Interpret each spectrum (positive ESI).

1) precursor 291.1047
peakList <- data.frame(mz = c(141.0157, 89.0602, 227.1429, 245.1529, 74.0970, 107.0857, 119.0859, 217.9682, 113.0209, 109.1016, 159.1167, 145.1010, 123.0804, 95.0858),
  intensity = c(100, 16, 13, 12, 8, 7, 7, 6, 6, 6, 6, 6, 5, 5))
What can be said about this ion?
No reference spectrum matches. Candidate ion formulas, none certain: C10H20NaO8+, score 0.19. Small ions: 123.0804 C8H11O+, 119.0859 C9H11+, 109.1016 C8H13+, 107.0857 C8H11+, 89.0602 C4H9O2+. Commonly read as 89.0602 (polyethylene glycol unit), though other structures fit. Retention 197 s.

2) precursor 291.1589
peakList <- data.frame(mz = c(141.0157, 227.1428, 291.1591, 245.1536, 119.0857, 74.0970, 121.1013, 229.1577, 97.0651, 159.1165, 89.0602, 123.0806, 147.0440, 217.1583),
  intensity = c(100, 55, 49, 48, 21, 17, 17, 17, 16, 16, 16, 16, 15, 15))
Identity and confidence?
Fragments: 245.1536 C16H21O2+, 227.1428 C16H19O+. Ion formula C17H23O4+; adduct and structure open. Retention 199 s.

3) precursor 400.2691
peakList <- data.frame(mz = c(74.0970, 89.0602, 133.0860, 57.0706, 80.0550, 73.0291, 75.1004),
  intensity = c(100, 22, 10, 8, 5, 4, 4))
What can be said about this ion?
Tentative composition C21H38NO6+. Retention 201 s.

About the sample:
Source given for the study: environmental samples
Instrument: Q Exactive HF
Preparation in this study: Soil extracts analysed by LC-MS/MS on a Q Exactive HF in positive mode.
Method: positive mode LC-MS/MS, Q Exactive HF
Setting: forest
Material: forest soil
Project: Tuebingen Forest Soil Meta-Metabolome
Keywords: Soil, Meta-Metabolome
